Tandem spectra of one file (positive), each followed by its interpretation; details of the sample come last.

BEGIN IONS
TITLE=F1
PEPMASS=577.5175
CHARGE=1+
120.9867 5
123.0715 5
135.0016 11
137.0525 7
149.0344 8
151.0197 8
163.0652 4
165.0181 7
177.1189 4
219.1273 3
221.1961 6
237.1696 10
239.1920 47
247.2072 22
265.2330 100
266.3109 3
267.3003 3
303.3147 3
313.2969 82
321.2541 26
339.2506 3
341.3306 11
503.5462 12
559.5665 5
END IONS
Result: The ion is C37H69O4+. A better scan would help confirm this. Retention 4288 s.

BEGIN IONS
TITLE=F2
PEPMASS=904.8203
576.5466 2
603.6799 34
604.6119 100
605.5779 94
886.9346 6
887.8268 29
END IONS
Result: Best ion formula, uncertain: C57H108NO6+. What was isolated is the M+2 isotope of that ion. Retention 4268 s.

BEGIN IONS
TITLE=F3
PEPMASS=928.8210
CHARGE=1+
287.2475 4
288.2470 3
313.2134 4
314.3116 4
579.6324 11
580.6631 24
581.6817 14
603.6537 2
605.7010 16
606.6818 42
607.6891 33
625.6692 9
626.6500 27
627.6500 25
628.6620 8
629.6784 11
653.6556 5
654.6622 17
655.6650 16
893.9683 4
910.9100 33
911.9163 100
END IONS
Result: The ion is C59H108NO6+. What was isolated is the M+2 isotope of that ion. Retention 4270 s.

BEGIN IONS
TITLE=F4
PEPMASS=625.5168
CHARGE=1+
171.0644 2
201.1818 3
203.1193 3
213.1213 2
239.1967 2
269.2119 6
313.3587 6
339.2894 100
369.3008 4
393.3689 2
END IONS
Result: Best ion formula, uncertain: C41H69O4+. Retention 4285 s.
Assigned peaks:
  339.2894: C21H39O3+

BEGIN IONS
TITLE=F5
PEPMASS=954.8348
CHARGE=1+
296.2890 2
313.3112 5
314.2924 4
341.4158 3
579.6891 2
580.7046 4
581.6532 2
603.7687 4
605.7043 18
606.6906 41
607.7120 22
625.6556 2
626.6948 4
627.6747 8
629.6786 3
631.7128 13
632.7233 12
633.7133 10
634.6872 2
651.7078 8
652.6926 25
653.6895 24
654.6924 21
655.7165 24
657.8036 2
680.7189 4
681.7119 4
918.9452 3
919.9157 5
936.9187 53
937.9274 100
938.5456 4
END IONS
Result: Best ion formula, uncertain: C61H110NO6+. What was isolated is the M+2 isotope of that ion. Retention 4280 s.

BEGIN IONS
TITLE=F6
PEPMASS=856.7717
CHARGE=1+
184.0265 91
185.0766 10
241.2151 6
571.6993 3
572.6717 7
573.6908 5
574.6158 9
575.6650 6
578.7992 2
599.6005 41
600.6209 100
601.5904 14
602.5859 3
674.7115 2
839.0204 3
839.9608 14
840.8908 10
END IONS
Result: Best ion formula, uncertain: C55H102NO5+. A better scan would help confirm this. Retention 4289 s.
Assigned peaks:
  241.2151: C15H29O2+
  599.6005: C41H77NO+•
  601.5904: C41H77O2+

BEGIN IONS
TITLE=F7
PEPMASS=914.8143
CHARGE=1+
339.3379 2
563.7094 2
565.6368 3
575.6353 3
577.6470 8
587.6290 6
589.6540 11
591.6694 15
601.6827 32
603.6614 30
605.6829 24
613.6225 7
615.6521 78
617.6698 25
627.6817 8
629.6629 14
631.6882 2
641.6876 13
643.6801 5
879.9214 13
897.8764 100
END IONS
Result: Best ion formula, uncertain: C58H108NO6+. A better scan would help confirm this. Retention 4263 s.

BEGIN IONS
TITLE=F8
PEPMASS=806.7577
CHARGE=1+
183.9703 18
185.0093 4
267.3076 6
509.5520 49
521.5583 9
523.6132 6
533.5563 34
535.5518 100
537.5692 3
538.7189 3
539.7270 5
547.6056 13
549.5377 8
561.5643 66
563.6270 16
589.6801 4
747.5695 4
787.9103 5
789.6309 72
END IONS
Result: Best ion formula, uncertain: C51H100NO5+. Retention 4264 s.

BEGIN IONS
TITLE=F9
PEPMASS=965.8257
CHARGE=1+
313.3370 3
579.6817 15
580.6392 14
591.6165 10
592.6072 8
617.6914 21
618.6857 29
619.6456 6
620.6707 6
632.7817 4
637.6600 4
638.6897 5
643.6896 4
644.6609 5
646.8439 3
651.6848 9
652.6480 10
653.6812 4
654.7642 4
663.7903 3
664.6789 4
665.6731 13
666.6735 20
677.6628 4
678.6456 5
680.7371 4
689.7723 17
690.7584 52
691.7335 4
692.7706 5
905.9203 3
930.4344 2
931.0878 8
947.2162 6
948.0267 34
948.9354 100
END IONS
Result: Best ion formula, uncertain: C61H109N2O6+. Another ion of the same compound would help confirm this. Retention 4259 s.

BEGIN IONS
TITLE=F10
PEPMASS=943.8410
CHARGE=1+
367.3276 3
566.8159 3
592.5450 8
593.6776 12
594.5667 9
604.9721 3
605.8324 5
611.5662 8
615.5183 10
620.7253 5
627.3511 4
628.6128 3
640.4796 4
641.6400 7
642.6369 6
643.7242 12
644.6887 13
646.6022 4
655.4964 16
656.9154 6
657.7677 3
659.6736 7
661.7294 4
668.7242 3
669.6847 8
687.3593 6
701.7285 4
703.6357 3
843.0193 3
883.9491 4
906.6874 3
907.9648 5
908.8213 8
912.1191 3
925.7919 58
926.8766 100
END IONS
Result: The ion is C59H111N2O6+. Another ion of the same compound would help confirm this. Much of the strong signal is not assigned to this ion. Retention 4278 s.

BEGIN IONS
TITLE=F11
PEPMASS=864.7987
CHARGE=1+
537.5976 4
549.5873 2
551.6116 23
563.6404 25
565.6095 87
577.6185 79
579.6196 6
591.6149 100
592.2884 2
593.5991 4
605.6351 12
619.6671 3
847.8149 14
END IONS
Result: The ion is C54H106NO6+. A better scan would help confirm this. Retention 4288 s.

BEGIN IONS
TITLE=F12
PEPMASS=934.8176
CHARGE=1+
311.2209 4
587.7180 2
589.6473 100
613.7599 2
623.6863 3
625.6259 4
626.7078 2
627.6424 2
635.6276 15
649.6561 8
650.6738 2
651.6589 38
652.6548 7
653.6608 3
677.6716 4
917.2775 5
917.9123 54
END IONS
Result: Best ion formula, uncertain: C61H108NO5+. A better scan would help confirm this. Retention 4284 s.

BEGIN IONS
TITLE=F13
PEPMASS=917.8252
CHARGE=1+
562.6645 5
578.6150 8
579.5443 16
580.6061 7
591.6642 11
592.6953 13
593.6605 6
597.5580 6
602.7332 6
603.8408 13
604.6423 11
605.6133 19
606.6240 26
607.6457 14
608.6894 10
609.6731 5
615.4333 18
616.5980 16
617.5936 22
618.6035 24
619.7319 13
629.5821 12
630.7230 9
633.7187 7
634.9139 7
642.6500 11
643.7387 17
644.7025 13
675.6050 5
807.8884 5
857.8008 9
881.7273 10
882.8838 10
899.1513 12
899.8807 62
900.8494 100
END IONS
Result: Best ion formula, uncertain: C57H109N2O6+. A better scan would help confirm this. Retention 4268 s.

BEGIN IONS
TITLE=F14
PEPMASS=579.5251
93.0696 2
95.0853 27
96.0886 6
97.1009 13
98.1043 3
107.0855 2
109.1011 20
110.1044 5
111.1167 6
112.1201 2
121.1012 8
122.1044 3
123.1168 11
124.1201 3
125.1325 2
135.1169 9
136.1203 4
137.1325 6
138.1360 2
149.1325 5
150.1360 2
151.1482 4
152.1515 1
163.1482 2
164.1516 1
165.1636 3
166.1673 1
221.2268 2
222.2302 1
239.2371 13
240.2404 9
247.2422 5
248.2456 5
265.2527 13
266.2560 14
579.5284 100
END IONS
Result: By mass alone: 165.1636 C12H21+, 163.1482 C12H19+, 151.1482 C11H19+, 149.1325 C11H17+, 137.1325 C10H17+, 135.1169 C10H15+, 125.1325 C9H17+, 123.1168 C9H15+, 121.1012 C9H13+, 111.1167 C8H15+, 109.1011 C8H13+, 107.0855 C8H11+, 97.1009 C7H13+, 95.0853 C7H11+, 93.0696 C7H9+. Retention 4274 s.

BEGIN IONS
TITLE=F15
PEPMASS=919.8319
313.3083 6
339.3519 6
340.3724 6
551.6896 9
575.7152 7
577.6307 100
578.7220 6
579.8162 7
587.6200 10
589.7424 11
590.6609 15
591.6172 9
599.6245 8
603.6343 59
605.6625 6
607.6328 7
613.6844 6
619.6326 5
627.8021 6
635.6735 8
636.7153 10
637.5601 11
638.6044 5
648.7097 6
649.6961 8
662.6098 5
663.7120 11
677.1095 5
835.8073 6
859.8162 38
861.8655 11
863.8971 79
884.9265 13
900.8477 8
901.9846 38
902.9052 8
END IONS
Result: Best ion formula, uncertain: C57H109N2O6+. What was isolated is the M+2 isotope of that ion. Retention 4276 s.

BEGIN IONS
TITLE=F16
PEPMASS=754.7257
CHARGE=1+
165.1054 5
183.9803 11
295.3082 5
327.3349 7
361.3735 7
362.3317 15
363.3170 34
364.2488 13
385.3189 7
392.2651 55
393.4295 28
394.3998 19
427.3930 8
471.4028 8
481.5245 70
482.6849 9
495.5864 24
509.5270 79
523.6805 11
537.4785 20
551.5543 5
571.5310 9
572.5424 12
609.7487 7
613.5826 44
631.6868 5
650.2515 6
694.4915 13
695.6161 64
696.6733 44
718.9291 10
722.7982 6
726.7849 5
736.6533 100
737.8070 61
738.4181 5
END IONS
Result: Best ion formula, uncertain: C47H96NO5+. Retention 4262 s.

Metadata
Sample origin: Homo sapiens
Acquired on: LTQ Orbitrap Velos
Treatment: icMERS-CoV infection
Method: lipidomics, positive mode
Material: Calu-3 2B4 cells
Time: 0 hours
Dataset: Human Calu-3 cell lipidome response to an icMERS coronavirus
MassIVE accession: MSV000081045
